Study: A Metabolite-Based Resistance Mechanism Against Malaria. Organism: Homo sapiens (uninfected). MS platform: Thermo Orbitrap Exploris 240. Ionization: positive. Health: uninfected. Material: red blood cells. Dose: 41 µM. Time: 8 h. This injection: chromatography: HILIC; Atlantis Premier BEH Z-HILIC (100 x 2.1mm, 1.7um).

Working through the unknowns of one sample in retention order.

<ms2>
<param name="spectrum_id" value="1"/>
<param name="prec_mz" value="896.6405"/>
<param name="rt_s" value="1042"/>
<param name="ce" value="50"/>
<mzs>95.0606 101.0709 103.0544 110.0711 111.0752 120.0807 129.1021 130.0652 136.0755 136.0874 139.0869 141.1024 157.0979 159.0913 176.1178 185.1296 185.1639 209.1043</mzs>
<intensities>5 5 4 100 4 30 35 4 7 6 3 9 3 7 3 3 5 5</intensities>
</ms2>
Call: By mass alone: 159.0913 C10H11N2+, 141.1024 C7H13N2O+, 136.0755 C8H10NO+, 129.1021 C6H13N2O+, 120.0807 C8H10N+, 110.0711 C5H8N3+. Often a marker: 120.0807 (phenylalanine immonium), 110.0711 (histidine immonium); isomers are possible. No formula scored well. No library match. The spectrum may be mixed.

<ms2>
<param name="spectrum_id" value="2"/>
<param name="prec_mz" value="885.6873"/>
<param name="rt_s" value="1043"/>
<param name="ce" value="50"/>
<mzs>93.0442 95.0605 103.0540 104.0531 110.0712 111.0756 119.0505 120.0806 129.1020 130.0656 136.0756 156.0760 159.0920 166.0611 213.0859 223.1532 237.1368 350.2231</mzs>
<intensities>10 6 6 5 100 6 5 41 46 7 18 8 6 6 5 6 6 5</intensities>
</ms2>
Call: By mass alone: 136.0756 C8H10NO+, 129.1020 C6H13N2O+, 120.0806 C8H10N+, 110.0712 C5H8N3+, 103.0540 C8H7+, 95.0605 C5H7N2+, 93.0442 C5H5N2+. Often a marker: 136.0756 (tyrosine immonium), 120.0806 (phenylalanine immonium), 110.0712 (histidine immonium); isomers are possible. No formula scored well. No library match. The spectrum may be mixed.

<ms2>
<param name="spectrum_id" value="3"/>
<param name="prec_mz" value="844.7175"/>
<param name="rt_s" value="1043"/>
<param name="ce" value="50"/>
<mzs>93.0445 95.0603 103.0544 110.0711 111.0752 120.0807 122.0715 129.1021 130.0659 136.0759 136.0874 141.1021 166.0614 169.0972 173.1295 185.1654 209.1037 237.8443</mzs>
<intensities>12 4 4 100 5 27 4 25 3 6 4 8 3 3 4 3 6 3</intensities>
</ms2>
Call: By mass alone: 141.1021 C7H13N2O+, 136.0759 C8H10NO+, 129.1021 C6H13N2O+, 120.0807 C8H10N+, 110.0711 C5H8N3+, 93.0445 C5H5N2+. Often a marker: 120.0807 (phenylalanine immonium), 110.0711 (histidine immonium); isomers are possible. No formula scored well. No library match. The spectrum may be mixed.

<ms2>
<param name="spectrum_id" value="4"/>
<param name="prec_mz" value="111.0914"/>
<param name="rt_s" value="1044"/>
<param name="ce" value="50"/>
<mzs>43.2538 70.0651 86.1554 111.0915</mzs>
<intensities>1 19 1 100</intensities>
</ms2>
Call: The ion is C6H11N2+. A better scan would help confirm this. Confidence 0.97.
Peaks:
70.0651 C4H8N+
111.0915 C6H11N2+ (precursor)

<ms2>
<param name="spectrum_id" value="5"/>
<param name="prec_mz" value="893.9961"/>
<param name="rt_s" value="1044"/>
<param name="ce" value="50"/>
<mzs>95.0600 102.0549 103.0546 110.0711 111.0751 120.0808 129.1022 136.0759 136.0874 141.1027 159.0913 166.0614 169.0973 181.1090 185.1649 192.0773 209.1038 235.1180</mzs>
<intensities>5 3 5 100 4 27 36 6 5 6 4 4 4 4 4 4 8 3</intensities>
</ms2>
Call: By mass alone: 136.0759 C8H10NO+, 129.1022 C6H13N2O+, 120.0808 C8H10N+, 110.0711 C5H8N3+, 103.0546 C8H7+, 95.0600 C5H7N2+. Often a marker: 120.0808 (phenylalanine immonium), 110.0711 (histidine immonium); isomers are possible. No formula scored well. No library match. The spectrum may be mixed.

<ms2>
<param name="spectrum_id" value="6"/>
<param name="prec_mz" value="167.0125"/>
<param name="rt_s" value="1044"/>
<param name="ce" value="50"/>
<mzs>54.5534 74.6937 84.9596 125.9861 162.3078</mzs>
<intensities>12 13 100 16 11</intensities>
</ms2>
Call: Likely calcium adduct ion: CaC5H7N2O2+. A better scan would help confirm this. Confidence 0.74.

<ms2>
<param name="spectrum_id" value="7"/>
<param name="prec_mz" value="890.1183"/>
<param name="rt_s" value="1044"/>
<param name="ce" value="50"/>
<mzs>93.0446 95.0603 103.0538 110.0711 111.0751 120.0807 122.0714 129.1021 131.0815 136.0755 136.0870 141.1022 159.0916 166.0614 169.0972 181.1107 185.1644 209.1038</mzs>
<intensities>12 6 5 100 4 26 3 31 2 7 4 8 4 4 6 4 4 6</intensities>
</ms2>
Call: By mass alone: 169.0972 C8H13N2O2+, 141.1022 C7H13N2O+, 136.0755 C8H10NO+, 129.1021 C6H13N2O+, 120.0807 C8H10N+, 110.0711 C5H8N3+, 103.0538 C8H7+, 95.0603 C5H7N2+, 93.0446 C5H5N2+. Often a marker: 120.0807 (phenylalanine immonium), 110.0711 (histidine immonium); isomers are possible. No formula scored well. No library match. The spectrum may be mixed.

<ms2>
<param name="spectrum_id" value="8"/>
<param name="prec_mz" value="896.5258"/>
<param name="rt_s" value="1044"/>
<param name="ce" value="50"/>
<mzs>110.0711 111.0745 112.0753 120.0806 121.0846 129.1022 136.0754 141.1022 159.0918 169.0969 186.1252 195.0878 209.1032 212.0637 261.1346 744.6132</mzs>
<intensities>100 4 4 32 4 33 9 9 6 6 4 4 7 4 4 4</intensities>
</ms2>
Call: By mass alone: 169.0969 C8H13N2O2+, 159.0918 C10H11N2+, 141.1022 C7H13N2O+, 136.0754 C8H10NO+, 129.1022 C6H13N2O+, 120.0806 C8H10N+, 110.0711 C5H8N3+. Often a marker: 120.0806 (phenylalanine immonium), 110.0711 (histidine immonium); isomers are possible. No formula scored well. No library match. The spectrum may be mixed.

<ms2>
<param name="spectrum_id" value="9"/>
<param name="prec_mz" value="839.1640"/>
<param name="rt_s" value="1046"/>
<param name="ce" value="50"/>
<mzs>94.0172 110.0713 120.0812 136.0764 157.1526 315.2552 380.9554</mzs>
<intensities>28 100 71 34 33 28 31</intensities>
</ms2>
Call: Best ion formula, uncertain: C25H43N7O17P3S+. What was isolated is the M+1 isotope of that ion. Confidence 0.80. The spectrum may be mixed.

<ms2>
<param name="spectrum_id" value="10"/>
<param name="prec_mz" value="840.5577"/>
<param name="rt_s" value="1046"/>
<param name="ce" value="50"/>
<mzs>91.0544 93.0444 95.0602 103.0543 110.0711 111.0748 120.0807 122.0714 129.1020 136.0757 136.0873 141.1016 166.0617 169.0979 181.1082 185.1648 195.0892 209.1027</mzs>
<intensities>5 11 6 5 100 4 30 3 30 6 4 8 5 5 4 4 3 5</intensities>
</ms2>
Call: By mass alone: 136.0757 C8H10NO+, 129.1020 C6H13N2O+, 120.0807 C8H10N+, 110.0711 C5H8N3+, 95.0602 C5H7N2+, 93.0444 C5H5N2+. Often a marker: 120.0807 (phenylalanine immonium), 110.0711 (histidine immonium); isomers are possible. No formula scored well. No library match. The spectrum may be mixed.

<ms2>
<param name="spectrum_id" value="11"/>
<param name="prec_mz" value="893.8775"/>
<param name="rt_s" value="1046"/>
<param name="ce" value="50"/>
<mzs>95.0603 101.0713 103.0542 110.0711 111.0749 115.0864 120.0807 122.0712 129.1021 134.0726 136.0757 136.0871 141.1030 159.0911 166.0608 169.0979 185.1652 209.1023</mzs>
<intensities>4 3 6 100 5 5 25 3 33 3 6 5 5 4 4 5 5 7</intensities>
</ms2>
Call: By mass alone: 136.0757 C8H10NO+, 129.1021 C6H13N2O+, 120.0807 C8H10N+, 110.0711 C5H8N3+, 103.0542 C8H7+. Often a marker: 120.0807 (phenylalanine immonium), 110.0711 (histidine immonium); isomers are possible. No formula scored well. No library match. The spectrum may be mixed.

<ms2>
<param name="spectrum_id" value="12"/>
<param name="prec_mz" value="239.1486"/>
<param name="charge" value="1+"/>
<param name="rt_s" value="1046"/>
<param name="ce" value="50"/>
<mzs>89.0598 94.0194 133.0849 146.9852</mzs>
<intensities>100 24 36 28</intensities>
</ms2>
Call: Tentatively pentaethylene glycol, OCCOCCOCCOCCOCCO (C10H22O6, [M+H]+). Confidence 0.58.
Chance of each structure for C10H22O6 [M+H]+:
pentaethylene glycol, OCCOCCOCCOCCOCCO: 58%
something else: 42%
Peaks:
89.0598 C4H9O2+
133.0849 C6H13O3+

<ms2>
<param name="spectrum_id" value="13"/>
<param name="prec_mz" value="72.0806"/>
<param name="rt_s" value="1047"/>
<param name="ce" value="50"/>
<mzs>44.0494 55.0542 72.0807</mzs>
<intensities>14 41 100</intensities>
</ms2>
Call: Ion C4H10N+, likely [M+H]+ of C4H9N; structure open. Confidence 0.88.
Chance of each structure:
Pyrrolidine, C1CCNC1 as [M+H]+: 22%
1-aminobutan-2-ol, CCC(O)CN as [M+H-H2O]+: 3%
something else: 75%
Peaks:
44.0494 C2H6N+
55.0542 C4H7+
72.0807 C4H10N+ (precursor)

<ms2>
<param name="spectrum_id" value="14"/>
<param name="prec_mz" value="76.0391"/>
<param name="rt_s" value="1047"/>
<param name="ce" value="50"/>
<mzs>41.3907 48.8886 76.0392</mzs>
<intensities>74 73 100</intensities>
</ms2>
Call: The ion is C2H6NO2+. A better scan would help confirm this. Some main peaks are unassigned, so the spectrum may be mixed.

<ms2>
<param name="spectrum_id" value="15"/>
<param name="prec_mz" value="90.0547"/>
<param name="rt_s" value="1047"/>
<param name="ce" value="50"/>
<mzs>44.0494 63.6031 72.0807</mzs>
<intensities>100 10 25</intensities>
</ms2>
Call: Tentatively Alanine, CC(N)C(=O)O (C3H7NO2, [M+H]+). Likely class: Carboxylic acids and derivatives. Confidence 0.51.
Chance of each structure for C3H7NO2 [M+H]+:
Alanine, CC(N)C(=O)O: 51%
Sarcosine, CNCC(=O)O: 13%
something else: 36%
Peaks:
44.0494 C2H6N+

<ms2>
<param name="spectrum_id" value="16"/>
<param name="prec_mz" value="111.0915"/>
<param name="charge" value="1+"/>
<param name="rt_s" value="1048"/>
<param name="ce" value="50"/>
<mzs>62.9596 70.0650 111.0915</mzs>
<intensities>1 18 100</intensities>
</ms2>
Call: The ion is C6H11N2+. A better scan would help confirm this. Confidence 0.97.
Peaks:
70.0650 C4H8N+
111.0915 C6H11N2+ (precursor)

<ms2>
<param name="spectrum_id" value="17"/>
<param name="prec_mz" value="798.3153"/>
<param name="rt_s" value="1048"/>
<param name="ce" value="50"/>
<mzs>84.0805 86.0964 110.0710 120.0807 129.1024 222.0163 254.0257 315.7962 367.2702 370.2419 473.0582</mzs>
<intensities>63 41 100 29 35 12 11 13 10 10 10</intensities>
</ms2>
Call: By mass alone: 129.1024 C6H13N2O+, 120.0807 C8H10N+, 110.0710 C5H8N3+, 86.0964 C5H12N+, 84.0805 C5H10N+. Often a marker: 120.0807 (phenylalanine immonium), 110.0710 (histidine immonium), 86.0964 (leucine or isoleucine immonium); isomers are possible. No formula scored well. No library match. The spectrum may be mixed.

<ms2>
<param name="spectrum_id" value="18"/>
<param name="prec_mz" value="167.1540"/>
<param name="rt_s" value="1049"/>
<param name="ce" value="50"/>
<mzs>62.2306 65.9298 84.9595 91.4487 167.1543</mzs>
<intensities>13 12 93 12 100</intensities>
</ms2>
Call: Likely inorganic or metal-containing ion. A better scan would help confirm this. Confidence 0.78. The spectrum may be mixed.

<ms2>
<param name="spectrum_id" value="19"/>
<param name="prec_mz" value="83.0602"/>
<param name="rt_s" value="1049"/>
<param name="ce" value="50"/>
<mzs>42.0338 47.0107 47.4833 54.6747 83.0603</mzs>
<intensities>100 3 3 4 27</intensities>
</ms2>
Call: The ion is C4H7N2+. A better scan would help confirm this. Confidence 0.98.
Peaks:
42.0338 C2H4N+
83.0603 C4H7N2+ (precursor)

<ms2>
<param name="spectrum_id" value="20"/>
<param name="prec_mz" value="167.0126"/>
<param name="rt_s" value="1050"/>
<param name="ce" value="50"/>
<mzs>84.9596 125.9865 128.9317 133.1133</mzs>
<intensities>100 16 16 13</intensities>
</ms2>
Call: Likely inorganic or metal-containing ion. Confidence 0.65.

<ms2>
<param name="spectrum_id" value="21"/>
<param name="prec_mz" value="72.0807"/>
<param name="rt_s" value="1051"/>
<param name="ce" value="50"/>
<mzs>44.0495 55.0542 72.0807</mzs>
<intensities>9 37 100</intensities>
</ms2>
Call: Ion C4H10N+, likely [M+H]+ of C4H9N; structure open. Confidence 0.88.
Chance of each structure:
Pyrrolidine, C1CCNC1 as [M+H]+: 22%
1-aminobutan-2-ol, CCC(O)CN as [M+H-H2O]+: 3%
something else: 75%
Peaks:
44.0495 C2H6N+
55.0542 C4H7+
72.0807 C4H10N+ (precursor)

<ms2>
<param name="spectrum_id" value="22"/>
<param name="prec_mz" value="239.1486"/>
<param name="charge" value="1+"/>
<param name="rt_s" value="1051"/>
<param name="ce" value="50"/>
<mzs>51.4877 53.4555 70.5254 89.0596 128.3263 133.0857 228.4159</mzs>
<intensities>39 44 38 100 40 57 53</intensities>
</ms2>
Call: The ion is C10H23O6+. A better scan would help confirm this. Some main peaks are unassigned, so the spectrum may be mixed.

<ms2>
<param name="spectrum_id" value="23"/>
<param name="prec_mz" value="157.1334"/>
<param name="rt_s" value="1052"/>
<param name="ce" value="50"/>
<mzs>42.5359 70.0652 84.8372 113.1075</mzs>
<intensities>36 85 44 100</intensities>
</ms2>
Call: Ion C8H17N2O+, likely [M+H]+ of C8H16N2O; structure open. Confidence 0.88.
Peaks:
70.0652 C4H8N+
113.1075 C6H13N2+

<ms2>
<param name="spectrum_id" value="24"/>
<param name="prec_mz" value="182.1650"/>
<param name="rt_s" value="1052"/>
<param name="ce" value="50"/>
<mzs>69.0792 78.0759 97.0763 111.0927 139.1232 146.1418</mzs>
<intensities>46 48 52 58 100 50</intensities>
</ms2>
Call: The ion is C10H20N3+. A better scan would help confirm this.

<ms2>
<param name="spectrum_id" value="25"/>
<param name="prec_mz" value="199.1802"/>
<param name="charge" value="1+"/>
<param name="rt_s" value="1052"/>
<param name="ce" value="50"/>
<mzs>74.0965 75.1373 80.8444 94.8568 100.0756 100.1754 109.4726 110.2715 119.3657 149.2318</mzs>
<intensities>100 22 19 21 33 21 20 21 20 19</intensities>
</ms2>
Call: Ion C11H23N2O+, likely [M+H]+ of C11H22N2O; structure open. Some main peaks are unassigned, so the spectrum may be mixed.
